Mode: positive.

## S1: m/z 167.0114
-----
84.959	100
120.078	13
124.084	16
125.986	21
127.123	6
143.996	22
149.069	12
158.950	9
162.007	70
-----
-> Probably not a sample metabolite as such: calcium adduct ion, CaC5H7N2O2+. This scan alone may not settle the call. Estimated probability 0.79. Elutes at 587 s.

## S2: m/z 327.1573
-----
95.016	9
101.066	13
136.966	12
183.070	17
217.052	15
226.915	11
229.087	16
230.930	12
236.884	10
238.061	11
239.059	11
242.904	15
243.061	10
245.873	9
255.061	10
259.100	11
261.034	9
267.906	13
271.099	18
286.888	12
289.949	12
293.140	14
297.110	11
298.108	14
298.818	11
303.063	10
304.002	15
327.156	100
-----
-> Ion formula probably C20H23O4+. This scan alone may not settle the call. Much of the strong signal is not assigned to this ion. Elutes at 547 s.

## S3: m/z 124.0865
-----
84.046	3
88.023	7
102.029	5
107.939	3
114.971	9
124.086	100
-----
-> The ion is C6H10N3+. This scan alone may not settle the call. Elutes at 518 s.

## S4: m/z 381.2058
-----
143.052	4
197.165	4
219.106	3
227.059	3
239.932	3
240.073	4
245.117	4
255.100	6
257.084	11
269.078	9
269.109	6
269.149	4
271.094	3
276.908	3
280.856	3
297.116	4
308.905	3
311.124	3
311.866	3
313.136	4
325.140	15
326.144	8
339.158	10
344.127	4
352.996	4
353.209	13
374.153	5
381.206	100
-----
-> Ion C24H29O4+, likely [M+H]+ of C24H28O4; structure open. Elutes at 529 s.

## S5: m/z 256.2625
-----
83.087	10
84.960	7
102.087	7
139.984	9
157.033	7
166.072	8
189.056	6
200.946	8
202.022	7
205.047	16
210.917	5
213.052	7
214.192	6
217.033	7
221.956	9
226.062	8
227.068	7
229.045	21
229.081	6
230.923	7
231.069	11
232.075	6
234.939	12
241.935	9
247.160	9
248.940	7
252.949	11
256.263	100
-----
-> Ion formula probably C16H34NO+. This scan alone may not settle the call. Elutes at 549 s.

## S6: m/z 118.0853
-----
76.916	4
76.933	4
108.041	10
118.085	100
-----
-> The ion is C5H12NO2+. This scan alone may not settle the call. Elutes at 528 s.

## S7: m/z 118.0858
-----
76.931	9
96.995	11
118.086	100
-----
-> The ion is C5H12NO2+. This scan alone may not settle the call. Elutes at 554 s.

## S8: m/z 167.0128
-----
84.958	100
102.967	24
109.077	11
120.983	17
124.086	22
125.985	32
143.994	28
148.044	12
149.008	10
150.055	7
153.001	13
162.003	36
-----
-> Likely inorganic or metal-containing ion. Estimated probability 0.80. Elutes at 520 s.

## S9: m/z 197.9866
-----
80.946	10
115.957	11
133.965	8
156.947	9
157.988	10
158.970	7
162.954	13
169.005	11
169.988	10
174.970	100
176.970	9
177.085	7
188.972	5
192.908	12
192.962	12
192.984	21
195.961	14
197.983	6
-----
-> Likely inorganic or metal-containing ion. This scan alone may not settle the call. Estimated probability 0.76. Elutes at 543 s.

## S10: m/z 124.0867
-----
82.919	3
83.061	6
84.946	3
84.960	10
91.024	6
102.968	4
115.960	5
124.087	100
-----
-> Ion formula probably C6H10N3+. Elutes at 583 s.

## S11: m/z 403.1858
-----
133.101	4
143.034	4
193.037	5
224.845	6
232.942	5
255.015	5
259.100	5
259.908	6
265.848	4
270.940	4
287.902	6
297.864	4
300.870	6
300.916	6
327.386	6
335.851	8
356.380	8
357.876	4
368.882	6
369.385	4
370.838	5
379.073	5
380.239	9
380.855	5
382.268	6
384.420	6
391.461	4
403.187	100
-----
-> Ion formula probably C24H28NaO4+. This ion alone may not settle the call. Elutes at 529 s.

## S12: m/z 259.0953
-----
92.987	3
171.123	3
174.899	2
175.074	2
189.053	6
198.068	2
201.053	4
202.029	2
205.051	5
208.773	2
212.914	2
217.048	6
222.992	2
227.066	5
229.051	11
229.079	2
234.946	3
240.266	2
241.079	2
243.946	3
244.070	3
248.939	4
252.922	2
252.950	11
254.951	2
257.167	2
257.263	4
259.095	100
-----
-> Ion formula probably C15H15O4+. Elutes at 546 s.

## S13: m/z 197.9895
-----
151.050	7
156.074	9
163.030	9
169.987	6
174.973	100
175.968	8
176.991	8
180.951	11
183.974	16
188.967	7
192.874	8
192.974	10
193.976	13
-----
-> Likely inorganic or metal-containing ion. This scan alone may not settle the call. Estimated probability 0.78. Elutes at 543 s.

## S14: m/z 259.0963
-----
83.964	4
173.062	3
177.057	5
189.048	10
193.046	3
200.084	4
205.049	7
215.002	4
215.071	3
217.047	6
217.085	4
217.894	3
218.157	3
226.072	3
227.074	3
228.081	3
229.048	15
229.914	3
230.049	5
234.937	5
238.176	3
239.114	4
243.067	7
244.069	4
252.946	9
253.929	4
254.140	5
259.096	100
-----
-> The ion is C15H15O4+. Elutes at 579 s.

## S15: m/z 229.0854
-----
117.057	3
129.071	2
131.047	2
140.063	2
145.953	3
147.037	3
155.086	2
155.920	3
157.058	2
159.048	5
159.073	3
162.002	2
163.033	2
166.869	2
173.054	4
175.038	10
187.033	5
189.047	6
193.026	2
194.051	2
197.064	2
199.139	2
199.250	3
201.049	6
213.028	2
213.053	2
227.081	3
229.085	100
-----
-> Ion formula probably C14H13O3+. Elutes at 558 s.

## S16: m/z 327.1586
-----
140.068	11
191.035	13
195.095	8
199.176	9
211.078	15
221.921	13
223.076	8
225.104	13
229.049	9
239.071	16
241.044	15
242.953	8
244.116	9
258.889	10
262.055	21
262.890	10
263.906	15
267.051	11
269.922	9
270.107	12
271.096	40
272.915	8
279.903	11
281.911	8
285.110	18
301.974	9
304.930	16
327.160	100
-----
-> Ion formula probably C20H23O4+. Elutes at 597 s.

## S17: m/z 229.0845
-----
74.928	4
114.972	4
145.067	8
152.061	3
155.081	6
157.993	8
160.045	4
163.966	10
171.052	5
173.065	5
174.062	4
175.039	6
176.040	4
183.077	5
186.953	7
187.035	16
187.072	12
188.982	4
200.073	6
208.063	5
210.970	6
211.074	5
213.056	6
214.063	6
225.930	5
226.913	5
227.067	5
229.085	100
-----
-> The ion is C14H13O3+. This scan alone may not settle the call. Elutes at 589 s.

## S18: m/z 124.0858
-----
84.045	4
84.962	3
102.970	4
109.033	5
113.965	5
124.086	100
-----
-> Ion formula probably C6H10N3+. This scan alone may not settle the call. Elutes at 548 s.

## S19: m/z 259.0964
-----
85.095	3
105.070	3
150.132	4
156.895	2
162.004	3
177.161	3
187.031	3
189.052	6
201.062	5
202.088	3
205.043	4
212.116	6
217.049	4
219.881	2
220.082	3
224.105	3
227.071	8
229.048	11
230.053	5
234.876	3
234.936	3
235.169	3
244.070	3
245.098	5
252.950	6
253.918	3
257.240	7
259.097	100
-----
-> The ion is C15H15O4+. Elutes at 605 s.

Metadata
Source: Citrus sinensis
MS platform: maXis 4G
Preparation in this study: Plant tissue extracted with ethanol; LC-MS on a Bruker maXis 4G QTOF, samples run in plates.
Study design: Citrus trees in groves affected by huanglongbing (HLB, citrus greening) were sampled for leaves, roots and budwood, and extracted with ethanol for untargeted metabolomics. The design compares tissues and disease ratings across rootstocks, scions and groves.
Genotype: rootstock: Cleopatra Mandarin
Material: Budwood
Hlb disease rating: 3
Strain: Temple
Data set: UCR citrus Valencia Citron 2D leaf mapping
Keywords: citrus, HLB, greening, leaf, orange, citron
